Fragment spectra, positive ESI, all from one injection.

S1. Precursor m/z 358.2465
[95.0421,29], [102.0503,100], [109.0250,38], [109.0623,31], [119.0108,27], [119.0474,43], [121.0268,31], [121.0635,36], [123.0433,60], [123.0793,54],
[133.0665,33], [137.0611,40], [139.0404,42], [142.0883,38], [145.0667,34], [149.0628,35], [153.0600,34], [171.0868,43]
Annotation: No confident formula. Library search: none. RT = 157 s

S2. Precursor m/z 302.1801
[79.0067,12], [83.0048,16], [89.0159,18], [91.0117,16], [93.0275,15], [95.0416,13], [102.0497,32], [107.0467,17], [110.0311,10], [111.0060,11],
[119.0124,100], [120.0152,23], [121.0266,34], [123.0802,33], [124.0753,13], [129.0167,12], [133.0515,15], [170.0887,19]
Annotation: Low-mass fragments fit 123.0802 C8H11O+. No confident formula. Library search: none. RT = 118 s

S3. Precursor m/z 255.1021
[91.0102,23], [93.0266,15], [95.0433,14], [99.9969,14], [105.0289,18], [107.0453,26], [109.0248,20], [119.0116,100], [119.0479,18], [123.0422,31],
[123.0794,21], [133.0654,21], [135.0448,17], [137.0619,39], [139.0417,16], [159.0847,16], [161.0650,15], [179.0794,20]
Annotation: Tentative composition C16H15O3+. This spectrum alone may not be enough to confirm it. Much of the strong signal is not assigned to this ion. RT = 156 s

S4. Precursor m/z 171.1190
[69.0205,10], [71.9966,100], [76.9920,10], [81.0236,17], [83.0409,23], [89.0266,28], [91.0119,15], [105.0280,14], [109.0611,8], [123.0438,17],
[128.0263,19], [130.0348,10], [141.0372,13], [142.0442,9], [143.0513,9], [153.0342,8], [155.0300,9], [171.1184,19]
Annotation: No confident formula. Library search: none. RT = 160 s

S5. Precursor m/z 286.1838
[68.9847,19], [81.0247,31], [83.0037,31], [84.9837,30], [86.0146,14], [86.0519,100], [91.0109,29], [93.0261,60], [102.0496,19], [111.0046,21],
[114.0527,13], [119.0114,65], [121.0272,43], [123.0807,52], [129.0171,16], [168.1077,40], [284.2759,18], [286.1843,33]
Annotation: Low-mass fragments fit 123.0807 C8H11O+. No confident formula. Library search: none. RT = 83 s

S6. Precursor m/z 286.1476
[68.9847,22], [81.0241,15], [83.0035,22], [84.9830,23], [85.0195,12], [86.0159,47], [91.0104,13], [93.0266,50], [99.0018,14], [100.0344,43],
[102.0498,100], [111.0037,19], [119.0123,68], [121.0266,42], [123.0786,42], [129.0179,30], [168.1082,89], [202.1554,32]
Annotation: No confident formula. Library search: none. RT = 124 s

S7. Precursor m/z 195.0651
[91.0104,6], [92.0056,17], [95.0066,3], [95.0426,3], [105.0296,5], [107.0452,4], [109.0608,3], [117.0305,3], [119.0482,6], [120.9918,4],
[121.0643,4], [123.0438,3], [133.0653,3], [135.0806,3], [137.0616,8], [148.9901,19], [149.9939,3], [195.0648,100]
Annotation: Precursor loses C2H2O3 to 121.0643. Low-mass fragments fit 135.0806 C9H11O+. No confident formula. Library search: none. RT = 160 s

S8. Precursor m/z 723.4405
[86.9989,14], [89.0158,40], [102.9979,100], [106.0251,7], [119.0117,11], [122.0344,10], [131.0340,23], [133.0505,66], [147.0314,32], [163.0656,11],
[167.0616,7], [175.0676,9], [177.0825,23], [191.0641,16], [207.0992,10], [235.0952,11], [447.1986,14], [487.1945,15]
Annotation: Low-mass fragments fit 133.0505 C6H5N4+, 131.0340 C5H7O4+, 122.0344 C5H4N3O+. No confident formula. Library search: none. RT = 151 s

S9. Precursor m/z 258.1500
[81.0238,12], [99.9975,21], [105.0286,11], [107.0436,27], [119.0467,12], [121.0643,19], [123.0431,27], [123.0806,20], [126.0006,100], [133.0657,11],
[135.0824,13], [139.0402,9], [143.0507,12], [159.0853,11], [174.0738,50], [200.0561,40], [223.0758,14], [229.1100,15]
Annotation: Low-mass fragments fit 123.0806 C8H11O+, 121.0643 C8H9O+. No confident formula. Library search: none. RT = 159 s

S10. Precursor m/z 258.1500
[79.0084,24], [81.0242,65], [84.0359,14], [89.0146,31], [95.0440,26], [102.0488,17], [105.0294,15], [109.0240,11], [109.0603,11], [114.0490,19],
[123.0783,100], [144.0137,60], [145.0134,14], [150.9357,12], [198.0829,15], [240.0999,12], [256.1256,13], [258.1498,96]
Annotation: No confident formula. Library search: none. RT = 53 s

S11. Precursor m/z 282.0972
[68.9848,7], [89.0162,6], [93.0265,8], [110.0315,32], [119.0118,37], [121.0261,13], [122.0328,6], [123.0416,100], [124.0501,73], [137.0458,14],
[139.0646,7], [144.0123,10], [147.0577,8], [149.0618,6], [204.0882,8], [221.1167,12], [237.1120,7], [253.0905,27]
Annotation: Low-mass fragments fit 137.0458 C5H5N4O+, 124.0501 C5H6N3O+. No confident formula. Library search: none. RT = 107 s

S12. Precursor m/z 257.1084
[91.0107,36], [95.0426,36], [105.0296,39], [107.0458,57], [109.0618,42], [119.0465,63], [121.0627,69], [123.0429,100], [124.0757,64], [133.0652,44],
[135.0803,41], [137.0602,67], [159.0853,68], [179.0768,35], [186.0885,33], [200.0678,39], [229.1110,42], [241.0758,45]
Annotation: Low-mass fragments fit 124.0757 C7H10NO+. No confident formula. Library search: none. RT = 164 s

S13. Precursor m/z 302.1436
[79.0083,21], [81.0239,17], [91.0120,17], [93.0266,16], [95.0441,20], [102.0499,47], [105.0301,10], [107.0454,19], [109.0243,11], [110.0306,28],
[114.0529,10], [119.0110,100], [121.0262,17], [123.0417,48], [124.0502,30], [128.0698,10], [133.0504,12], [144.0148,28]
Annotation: Low-mass fragments fit 124.0502 C5H6N3O+. No confident formula. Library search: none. RT = 92 s

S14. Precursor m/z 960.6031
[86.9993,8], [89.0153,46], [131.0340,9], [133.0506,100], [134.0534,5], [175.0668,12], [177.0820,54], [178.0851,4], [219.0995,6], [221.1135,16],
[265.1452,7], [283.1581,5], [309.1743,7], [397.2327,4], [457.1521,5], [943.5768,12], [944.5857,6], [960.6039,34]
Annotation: Precursor loses NH3 to 943.5768. Low-mass fragments fit 133.0506 C6H5N4+, 131.0340 C5H7O4+. No confident formula. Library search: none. RT = 155 s

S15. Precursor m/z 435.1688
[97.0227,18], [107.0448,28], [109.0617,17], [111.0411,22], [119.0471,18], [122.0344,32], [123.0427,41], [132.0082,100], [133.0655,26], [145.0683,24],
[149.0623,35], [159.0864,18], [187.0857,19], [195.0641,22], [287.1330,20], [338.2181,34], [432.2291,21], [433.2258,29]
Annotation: Low-mass fragments fit 122.0344 C5H4N3O+. No confident formula. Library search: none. RT = 156 s

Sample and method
Organism: Pseudo-nitzschia multistriata
MS platform: impact HD
Study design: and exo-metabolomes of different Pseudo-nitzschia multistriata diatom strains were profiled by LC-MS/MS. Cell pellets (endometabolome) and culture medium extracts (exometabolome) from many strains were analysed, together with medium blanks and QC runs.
Run details: material: culture supernatant (exometabolome); extract: methanol; C18 solid phase extraction
Data set: Pseudo-nitzschia multistriata
Tags: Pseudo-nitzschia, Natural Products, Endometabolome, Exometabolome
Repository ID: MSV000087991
